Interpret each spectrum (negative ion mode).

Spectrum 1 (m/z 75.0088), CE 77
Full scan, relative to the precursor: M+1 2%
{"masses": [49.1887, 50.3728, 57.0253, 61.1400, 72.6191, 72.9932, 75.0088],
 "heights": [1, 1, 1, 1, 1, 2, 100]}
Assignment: Ion formula C2H3O3-; adduct and structure open. A better scan would help confirm this. Elutes at 5.5 min.

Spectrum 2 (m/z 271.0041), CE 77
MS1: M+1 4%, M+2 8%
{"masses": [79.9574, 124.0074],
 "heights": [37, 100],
 "ion": ["", "C2H6NO3S- (C2H6NNaO3S lost)"]}
Assignment: Ion formula probably C4H12N2NaO6S2-. This ion alone may not settle the call. (p = 0.82). Elutes at 5.6 min.

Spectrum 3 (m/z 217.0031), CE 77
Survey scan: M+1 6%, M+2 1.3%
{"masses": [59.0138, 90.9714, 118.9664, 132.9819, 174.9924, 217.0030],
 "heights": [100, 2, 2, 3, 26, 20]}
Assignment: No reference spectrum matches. Formula candidates: C4H11O6P2-, score 0.08. Mass differences fit C2H2O to 174.9924. Fragments with one fitting formula: 59.0138 C2H3O2-. Elutes at 5.5 min.

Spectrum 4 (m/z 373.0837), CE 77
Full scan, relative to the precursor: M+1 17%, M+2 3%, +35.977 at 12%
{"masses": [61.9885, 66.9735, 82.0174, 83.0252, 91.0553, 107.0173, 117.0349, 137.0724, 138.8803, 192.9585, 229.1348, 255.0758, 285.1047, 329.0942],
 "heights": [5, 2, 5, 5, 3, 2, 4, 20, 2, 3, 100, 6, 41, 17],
 "ion": ["", "", "", "C3H3N2O-", "", "", "C8H5O-", "C7H9N2O-", "", "", "C14H17N2O- (C2HNaO4S lost)", "C12H12N2NaO3- (C4H6O2S lost)", "C14H18N2NaOS- (C2O4 lost)", "C15H18N2NaO3S- (CO2 lost)"]}
Assignment: Ion C16H18N2NaO5S-, likely [M+Na-2H]- of C16H20N2O5S; structure open. This ion alone may not settle the call. (p = 0.88). Elutes at 5.5 min.

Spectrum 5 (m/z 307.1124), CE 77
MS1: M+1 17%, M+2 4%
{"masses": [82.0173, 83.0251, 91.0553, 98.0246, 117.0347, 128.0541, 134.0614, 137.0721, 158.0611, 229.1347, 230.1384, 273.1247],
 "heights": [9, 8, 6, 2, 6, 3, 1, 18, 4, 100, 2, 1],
 "ion": ["", "C3H3N2O-", "C7H7-", "", "C8H5O- (C7H14N2O2S lost)", "", "", "C7H9N2O- (C8H10O2S lost)", "", "C14H17N2O- (CH2O2S lost)", "", ""]}
Assignment: Likely benzylpenilloic acid, CC1(C)SC(CNC(=O)Cc2ccccc2)NC1C(=O)O (C15H20N2O3S, [M-H]-). Class: Carboxylic acids and derivatives. (p = 0.73). Elutes at 5.5 min.
Chance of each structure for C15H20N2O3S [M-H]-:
- benzylpenilloic acid, CC1(C)SC(CNC(=O)Cc2ccccc2)NC1C(=O)O, p=0.73
- something else, p=0.27

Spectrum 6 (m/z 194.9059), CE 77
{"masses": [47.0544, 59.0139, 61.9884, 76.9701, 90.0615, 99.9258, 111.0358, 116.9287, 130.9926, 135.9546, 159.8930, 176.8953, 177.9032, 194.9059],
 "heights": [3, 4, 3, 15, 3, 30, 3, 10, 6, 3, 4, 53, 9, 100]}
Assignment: Reads as inorganic or metal-containing ion. (p = 0.80). Elutes at 5.5 min.

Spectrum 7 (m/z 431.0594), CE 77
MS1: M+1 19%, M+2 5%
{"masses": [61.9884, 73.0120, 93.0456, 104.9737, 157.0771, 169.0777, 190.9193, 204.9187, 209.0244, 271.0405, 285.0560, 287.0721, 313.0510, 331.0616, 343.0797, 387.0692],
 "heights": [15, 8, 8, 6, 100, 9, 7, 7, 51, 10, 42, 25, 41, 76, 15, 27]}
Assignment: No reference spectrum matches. Formula: undetermined. Mass differences fit CO2 to 387.0692. Fragments with one fitting formula: 169.0777 C11H9N2-, 157.0771 C10H9N2-, 93.0456 C5H5N2-. Elutes at 5.4 min.

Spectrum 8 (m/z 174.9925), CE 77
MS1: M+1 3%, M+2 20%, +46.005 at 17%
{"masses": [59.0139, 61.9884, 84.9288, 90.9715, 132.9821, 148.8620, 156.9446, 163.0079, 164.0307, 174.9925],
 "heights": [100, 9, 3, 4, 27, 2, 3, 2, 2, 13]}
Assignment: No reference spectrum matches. Formula: undetermined. Mass differences fit C2H2O to 132.9821. Fragments with one fitting formula: 59.0139 C2H3O2-. Elutes at 5.5 min.

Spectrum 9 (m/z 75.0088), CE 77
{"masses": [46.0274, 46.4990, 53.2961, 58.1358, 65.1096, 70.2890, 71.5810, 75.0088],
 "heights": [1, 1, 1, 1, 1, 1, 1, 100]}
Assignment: Ion formula C2H3O3-; adduct and structure open. A better scan would help confirm this. Elutes at 5.4 min.

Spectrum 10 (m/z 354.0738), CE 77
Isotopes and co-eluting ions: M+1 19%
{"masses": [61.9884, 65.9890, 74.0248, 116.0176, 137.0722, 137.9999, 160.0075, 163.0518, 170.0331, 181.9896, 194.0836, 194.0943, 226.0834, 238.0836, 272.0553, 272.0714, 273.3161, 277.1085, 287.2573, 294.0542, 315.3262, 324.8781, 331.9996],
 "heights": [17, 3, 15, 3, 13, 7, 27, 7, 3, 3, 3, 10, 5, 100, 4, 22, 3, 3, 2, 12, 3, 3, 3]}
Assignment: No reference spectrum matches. Formula candidates: C9H18N5O6P2-, score 0.08. Fragments with one fitting formula: 137.0722 C7H9N2O-, 74.0248 C2H4NO2-. Elutes at 5.3 min.

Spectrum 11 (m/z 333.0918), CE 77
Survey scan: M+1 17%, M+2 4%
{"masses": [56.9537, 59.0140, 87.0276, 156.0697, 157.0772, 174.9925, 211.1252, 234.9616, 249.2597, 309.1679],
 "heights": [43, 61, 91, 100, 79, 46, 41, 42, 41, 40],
 "ion": ["", "C2H3O2-", "C4H7S-", "C10H8N2-•", "C10H9N2- (C6H8O4S lost)", "", "", "", "", ""]}
Assignment: Ion C16H17N2O4S-, likely [M-H]- of C16H18N2O4S; structure open. A better scan would help confirm this. (p = 0.72). Elutes at 5.4 min.
Chance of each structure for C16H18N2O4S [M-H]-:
- benzylpenillic acid, CC1(C)SC2C(C(=O)O)N=C(Cc3ccccc3)N2C1C(=O)O, p=0.31
- benzylpenicillenic acid, CC(C)(S)C(NC=C1N=C(Cc2ccccc2)OC1=O)C(=O)O, p=0.14
- something else, p=0.55

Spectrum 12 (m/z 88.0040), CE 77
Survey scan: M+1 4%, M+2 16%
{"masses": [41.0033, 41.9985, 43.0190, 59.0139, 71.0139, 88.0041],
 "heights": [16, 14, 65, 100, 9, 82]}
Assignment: Ion formula probably C2H2NO3-. Elutes at 5.4 min.

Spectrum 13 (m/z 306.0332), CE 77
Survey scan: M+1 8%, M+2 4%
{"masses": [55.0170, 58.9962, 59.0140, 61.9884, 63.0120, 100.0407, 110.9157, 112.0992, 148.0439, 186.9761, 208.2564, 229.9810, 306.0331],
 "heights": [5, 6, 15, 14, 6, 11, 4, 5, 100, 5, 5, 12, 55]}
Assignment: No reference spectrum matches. Formula candidates: C7H18NO6P2S-, score 0.20. Fragments with one fitting formula: 100.0407 C4H6NO2-, 59.0140 C2H3O2-. Elutes at 5.4 min.

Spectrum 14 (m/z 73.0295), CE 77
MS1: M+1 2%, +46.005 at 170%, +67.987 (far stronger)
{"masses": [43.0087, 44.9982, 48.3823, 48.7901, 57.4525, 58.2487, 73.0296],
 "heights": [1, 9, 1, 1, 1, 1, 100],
 "ion": ["", "CHO2- (C2H4 lost)", "", "", "", "", "C3H5O2- (precursor)"]}
Assignment: Ion formula C3H5O2-; adduct and structure open. A better scan would help confirm this. (p = 0.98). Elutes at 5.5 min.
Chance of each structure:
- propionate, CCC(=O)O as [M-H]-, p=0.09
- Hydroxyacetone, CC(=O)CO as [M-H]-, p=0.05
- Methyl acetate, COC(C)=O as [M-H]-, p=0.03
- Glycerol, OCC(O)CO as [M-H-H2O]-, p=0.03
- something else, p=0.80

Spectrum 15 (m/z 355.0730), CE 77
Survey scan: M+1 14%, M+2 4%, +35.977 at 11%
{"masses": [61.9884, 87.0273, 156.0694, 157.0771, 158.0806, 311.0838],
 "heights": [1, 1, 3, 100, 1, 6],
 "ion": ["", "", "", "C10H9N2- (C6H7NaO4S lost)", "", "C15H16N2NaO2S- (CO2 lost)"]}
Assignment: Ion C16H16N2NaO4S-, likely [M+Na-2H]- of C16H18N2O4S; structure open. This ion alone may not settle the call. (p = 0.72). Elutes at 5.4 min.

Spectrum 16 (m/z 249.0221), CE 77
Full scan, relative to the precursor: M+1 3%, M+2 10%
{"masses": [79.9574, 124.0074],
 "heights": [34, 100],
 "ion": ["", "C2H6NO3S- (C2H7NO3S lost)"]}
Assignment: Ion formula probably C4H13N2O6S2-. (p = 0.84). Elutes at 5.6 min.

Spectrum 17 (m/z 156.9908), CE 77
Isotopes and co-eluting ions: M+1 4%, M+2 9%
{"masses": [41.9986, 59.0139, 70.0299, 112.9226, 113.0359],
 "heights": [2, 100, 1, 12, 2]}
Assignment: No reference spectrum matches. Formula: undetermined. Mass differences fit H3PO4 to 59.0139. Fragments with one fitting formula: 59.0139 C2H3O2-. Elutes at 5.5 min.

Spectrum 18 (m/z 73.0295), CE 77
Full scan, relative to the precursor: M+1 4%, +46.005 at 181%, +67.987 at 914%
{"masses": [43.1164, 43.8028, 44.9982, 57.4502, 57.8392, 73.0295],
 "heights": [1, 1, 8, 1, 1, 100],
 "ion": ["", "", "CHO2- (C2H4 lost)", "", "", "C3H5O2- (precursor)"]}
Assignment: Ion formula C3H5O2-; adduct and structure open. A better scan would help confirm this. (p = 0.98). Elutes at 5.4 min.
Chance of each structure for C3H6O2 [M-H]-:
- propionate, CCC(=O)O, p=0.09
- Hydroxyacetone, CC(=O)CO, p=0.05
- Methyl acetate, COC(C)=O, p=0.03
- something else, p=0.83

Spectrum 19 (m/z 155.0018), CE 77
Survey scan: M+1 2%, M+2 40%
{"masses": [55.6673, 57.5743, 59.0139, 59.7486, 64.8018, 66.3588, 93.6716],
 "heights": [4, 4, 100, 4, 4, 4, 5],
 "ion": ["", "", "C2H3O2- (CH4O3S lost)", "", "", "", ""]}
Assignment: Ion formula probably C3H7O5S-. A better scan would help confirm this. (p = 0.82). Elutes at 5.4 min.

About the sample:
Species: Mus musculus
Instrument: Thermo orbitrap exploris 240
Genotype: MBC knockout
Material: differentiated brown adipocytes
Treatment: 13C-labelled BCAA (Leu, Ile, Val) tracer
Time: 6 h
Sample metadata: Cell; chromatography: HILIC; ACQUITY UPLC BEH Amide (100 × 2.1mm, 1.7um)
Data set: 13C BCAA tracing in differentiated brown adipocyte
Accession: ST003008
